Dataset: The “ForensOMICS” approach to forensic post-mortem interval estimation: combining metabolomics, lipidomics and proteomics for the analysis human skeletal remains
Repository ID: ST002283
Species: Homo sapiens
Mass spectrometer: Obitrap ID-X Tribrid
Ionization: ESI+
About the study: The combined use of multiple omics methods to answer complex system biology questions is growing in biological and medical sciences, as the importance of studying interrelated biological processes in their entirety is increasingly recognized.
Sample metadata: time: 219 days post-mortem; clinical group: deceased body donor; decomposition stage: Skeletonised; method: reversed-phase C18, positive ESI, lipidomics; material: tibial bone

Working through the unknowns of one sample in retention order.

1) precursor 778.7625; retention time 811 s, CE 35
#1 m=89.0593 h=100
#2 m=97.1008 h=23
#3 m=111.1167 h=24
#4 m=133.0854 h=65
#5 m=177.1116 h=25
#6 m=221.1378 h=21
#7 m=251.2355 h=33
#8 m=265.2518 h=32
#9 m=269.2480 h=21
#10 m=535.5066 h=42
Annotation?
Tentative composition C50H100NO4+. The spectrum may be mixed.
Peaks: 97.1008 C7H13+; 111.1167 C8H15+; 251.2355 C17H31O+; 265.2518 C18H33O+; 535.5066 C35H67O3+

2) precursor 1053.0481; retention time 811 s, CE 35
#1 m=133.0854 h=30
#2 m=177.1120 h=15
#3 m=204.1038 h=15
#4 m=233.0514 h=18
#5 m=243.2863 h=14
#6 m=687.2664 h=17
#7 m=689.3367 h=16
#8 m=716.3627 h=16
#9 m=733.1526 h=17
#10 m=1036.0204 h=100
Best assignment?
Precursor loses NH3 to 1036.0204. The spectrum may be mixed.

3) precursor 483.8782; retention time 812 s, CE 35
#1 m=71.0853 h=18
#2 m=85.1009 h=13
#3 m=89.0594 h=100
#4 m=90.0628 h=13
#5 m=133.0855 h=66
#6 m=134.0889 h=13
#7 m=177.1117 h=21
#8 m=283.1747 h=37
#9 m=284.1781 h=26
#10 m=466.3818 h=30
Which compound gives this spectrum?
Fragments with one fitting formula: 89.0594 C4H9O2+, 85.1009 C6H13+, 71.0853 C5H11+. Commonly read as 89.0594 (polyethylene glycol unit), though other structures fit. The spectrum may be mixed.
